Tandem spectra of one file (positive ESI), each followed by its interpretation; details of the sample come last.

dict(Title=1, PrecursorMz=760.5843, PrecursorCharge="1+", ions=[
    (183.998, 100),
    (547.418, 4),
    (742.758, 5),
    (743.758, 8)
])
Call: Tentative composition C42H83NO8P+. This scan alone may not settle the call. Observed at 74.5 min.

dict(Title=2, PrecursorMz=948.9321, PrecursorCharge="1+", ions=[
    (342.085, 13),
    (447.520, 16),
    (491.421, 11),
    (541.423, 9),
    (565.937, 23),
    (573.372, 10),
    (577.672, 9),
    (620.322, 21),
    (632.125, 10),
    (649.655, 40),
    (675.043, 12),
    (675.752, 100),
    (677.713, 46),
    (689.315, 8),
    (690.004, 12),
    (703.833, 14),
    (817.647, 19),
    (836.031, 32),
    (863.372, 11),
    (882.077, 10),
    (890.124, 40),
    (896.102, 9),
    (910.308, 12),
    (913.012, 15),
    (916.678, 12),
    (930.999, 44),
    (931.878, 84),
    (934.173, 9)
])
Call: Tentative composition C61H122NO5+. This scan alone may not settle the call. Observed at 74.2 min.

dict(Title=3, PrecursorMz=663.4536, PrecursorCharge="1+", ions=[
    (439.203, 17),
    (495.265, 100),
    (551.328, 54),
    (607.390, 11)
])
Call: Likely Tris(2,4-di-tert-butylphenyl)phosphate, CC(C)(C)c1ccc(OP(=O)(Oc2ccc(C(C)(C)C)cc2C(C)(C)C)Oc2ccc(C(C)(C)C)cc2C(C)(C)C)c(C(C)(C)C)c1 (C42H63O4P, [M+H]+). Class: Organic phosphoric acids and derivatives. Observed at 74.2 min.
Peak formulas, by exact mass: 439.203 C26H32O4P+; 495.265 C30H40O4P+; 551.328 C34H48O4P+; 607.390 C38H56O4P+
Possible structures for C42H63O4P [M+H]+ (probability): Tris(2,4-di-tert-butylphenyl)phosphate, CC(C)(C)c1ccc(OP(=O)(Oc2ccc(C(C)(C)C)cc2C(C)(C)C)Oc2ccc(C(C)(C)C)cc2C(C)(C)C)c(C(C)(C)C)c1, p=80%; tris(3,5-ditert-butylphenyl) phosphate, CC(C)(C)c1cc(OP(=O)(Oc2cc(C(C)(C)C)cc(C(C)(C)C)c2)Oc2cc(C(C)(C)C)cc(C(C)(C)C)c2)cc(C(C)(C)C)c1, p=4%; other, p=16%

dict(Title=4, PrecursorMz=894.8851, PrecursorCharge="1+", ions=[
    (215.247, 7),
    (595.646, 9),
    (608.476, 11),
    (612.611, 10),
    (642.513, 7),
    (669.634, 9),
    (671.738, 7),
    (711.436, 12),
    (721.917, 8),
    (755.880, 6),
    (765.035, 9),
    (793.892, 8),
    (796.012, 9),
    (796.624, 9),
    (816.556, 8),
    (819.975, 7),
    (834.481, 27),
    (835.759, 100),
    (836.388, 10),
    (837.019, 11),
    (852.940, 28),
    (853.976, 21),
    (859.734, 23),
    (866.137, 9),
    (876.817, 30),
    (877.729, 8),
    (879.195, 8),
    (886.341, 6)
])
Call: Tentative composition C57H116NO5+. This scan alone may not settle the call. Observed at 73.7 min.

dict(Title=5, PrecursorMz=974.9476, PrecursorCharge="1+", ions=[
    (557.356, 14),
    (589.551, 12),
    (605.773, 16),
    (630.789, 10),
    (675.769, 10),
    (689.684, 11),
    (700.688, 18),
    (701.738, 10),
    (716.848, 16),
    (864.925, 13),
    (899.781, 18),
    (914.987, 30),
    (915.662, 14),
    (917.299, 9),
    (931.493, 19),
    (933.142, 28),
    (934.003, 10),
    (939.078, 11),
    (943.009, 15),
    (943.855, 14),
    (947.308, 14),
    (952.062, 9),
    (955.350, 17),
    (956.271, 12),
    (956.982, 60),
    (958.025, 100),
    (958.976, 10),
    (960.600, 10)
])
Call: Tentative composition C63H124NO5+. Observed at 74.1 min.

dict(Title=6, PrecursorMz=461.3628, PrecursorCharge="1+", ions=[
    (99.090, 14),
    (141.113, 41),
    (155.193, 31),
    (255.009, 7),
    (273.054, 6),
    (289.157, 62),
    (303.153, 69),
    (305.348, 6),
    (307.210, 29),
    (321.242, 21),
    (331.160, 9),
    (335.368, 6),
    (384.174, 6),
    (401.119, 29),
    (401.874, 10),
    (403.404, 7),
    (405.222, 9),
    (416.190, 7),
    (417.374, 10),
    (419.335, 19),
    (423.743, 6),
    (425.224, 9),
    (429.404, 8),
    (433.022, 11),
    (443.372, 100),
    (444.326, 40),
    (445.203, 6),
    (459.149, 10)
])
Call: The ion is C29H49O4+. This scan alone may not settle the call. Much of the strong signal is not assigned to this ion. Observed at 74.4 min.

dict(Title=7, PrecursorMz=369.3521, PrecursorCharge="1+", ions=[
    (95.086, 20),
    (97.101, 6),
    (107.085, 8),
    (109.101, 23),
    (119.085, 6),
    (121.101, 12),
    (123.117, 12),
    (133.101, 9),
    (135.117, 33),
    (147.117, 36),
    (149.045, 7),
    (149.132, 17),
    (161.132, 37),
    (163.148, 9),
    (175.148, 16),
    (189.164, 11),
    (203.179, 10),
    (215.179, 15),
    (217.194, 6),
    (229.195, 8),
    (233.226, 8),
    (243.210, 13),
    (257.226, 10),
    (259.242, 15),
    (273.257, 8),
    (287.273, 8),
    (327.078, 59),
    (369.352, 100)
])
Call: The ion is C27H45+. Class: Steroids and steroid derivatives. Observed at 73.9 min.
Peak formulas, by exact mass: 95.086 C7H11+; 97.101 C7H13+; 107.085 C8H11+; 109.101 C8H13+; 119.085 C9H11+; 121.101 C9H13+; 123.117 C9H15+; 133.101 C10H13+; 135.117 C10H15+; 147.117 C11H15+; 149.132 C11H17+; 161.132 C12H17+; 163.148 C12H19+; 175.148 C13H19+; 189.164 C14H21+; 203.179 C15H23+; 215.179 C16H23+; 217.194 C16H25+; 229.195 C17H25+; 233.226 C17H29+; 243.210 C18H27+; 257.226 C19H29+; 259.242 C19H31+; 273.257 C20H33+; 287.273 C21H35+; 369.352 precursor

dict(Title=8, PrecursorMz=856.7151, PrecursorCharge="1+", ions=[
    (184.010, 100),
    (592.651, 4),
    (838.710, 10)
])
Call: Tentative composition C50H99NO7P+. This scan alone may not settle the call. Observed at 74.2 min.

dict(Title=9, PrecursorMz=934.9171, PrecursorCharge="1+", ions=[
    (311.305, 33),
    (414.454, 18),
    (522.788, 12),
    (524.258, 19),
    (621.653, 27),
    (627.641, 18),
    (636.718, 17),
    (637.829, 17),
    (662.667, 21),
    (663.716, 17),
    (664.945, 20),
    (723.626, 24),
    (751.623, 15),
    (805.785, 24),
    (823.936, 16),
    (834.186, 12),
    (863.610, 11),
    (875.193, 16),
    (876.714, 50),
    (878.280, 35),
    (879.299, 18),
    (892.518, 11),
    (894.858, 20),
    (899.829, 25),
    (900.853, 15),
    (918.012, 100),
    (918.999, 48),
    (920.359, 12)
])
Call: Tentative composition C60H120NO5+. This scan alone may not settle the call. Observed at 74.0 min.

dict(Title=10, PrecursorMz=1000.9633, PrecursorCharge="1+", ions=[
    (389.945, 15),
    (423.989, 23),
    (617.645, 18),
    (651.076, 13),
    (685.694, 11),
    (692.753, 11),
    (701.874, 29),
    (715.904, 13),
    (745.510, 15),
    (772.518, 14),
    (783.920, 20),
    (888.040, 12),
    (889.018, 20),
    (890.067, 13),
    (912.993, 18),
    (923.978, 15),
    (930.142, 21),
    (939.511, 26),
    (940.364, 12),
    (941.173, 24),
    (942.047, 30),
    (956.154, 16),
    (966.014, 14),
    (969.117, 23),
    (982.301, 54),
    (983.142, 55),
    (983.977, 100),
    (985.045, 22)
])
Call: Tentative composition C65H126NO5+. This scan alone may not settle the call. Observed at 74.2 min.

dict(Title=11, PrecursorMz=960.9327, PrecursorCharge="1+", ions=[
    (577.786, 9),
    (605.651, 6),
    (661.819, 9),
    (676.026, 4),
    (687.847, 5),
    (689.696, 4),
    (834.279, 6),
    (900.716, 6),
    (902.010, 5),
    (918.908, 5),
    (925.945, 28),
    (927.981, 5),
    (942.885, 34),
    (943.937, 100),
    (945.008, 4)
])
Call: Tentative composition C62H122NO5+. This scan alone may not settle the call. Observed at 74.0 min.

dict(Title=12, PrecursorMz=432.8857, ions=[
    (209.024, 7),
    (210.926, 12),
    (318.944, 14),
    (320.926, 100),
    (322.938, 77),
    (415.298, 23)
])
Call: Likely inorganic or metal-containing ion. Observed at 74.1 min.

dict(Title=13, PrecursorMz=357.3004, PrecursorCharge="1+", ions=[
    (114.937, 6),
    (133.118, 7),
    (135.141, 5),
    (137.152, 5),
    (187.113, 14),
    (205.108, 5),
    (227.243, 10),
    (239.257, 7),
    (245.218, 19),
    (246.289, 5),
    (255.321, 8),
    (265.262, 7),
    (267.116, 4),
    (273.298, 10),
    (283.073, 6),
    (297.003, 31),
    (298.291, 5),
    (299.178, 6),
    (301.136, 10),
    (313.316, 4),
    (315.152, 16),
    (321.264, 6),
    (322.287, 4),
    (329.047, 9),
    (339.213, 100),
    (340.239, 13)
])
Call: Tentative composition C21H41O4+. This scan alone may not settle the call. Much of the strong signal is not assigned to this ion. Observed at 74.0 min.

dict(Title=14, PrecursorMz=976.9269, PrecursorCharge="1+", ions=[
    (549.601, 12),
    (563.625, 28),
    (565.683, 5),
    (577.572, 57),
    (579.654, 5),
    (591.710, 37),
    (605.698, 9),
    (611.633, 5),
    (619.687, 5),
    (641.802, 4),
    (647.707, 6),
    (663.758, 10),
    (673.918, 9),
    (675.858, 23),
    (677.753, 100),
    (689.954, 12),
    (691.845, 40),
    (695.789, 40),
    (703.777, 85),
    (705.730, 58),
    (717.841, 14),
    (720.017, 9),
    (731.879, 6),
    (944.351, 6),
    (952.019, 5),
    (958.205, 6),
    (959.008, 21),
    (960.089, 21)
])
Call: Tentative composition C62H122NO6+. Observed at 73.7 min.

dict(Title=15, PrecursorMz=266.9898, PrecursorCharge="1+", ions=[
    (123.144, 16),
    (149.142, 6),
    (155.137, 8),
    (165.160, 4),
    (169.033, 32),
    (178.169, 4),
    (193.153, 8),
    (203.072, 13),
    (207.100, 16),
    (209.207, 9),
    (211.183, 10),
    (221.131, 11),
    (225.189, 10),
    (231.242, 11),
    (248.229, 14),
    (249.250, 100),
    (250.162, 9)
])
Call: Likely inorganic or metal-containing ion. This scan alone may not settle the call. Observed at 74.5 min.

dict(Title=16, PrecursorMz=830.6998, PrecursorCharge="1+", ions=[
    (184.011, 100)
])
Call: Tentative composition C48H97NO7P+. This scan alone may not settle the call. Much of the strong signal is not assigned to this ion. Observed at 74.3 min.

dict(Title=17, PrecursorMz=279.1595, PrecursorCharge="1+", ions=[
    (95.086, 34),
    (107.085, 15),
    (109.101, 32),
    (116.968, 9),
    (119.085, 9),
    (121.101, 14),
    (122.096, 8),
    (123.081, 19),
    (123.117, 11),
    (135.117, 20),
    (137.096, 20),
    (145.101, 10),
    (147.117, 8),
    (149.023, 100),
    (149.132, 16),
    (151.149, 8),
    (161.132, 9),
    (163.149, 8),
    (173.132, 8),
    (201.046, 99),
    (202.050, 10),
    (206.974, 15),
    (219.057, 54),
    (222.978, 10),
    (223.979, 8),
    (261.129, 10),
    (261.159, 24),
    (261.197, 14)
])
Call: Ion C16H23O4+, likely [M+H]+ of C16H22O4; structure open. Class: Benzene and substituted derivatives. Observed at 74.2 min.
Peak formulas, by exact mass: 95.086 C7H11+; 107.085 C8H11+; 109.101 C8H13+; 119.085 C9H11+; 121.101 C9H13+; 123.081 C8H11O+; 123.117 C9H15+; 135.117 C10H15+; 137.096 C9H13O+; 145.101 C11H13+; 147.117 C11H15+; 149.023 C8H5O3+; 149.132 C11H17+; 151.149 C11H19+; 161.132 C12H17+; 173.132 C13H17+

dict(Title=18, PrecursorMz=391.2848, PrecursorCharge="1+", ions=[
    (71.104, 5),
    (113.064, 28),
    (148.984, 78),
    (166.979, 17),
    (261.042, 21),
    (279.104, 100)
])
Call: Tentative composition C24H39O4+. This scan alone may not settle the call. Much of the strong signal is not assigned to this ion. Observed at 73.8 min.

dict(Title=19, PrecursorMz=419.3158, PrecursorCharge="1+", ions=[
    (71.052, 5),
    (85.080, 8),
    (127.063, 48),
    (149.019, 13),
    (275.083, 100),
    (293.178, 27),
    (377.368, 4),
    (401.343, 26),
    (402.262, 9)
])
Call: The ion is C26H43O4+. This scan alone may not settle the call. Much of the strong signal is not assigned to this ion. Observed at 74.4 min.

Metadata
Organism or sample type: Homo sapiens
MS platform: LTQ Orbitrap Velos
Time: 0 h
Treatment: mock infection
Method: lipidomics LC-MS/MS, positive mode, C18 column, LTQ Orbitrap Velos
Material: cultured lung cells, lipid extract
Strain: Calu-3
Extract: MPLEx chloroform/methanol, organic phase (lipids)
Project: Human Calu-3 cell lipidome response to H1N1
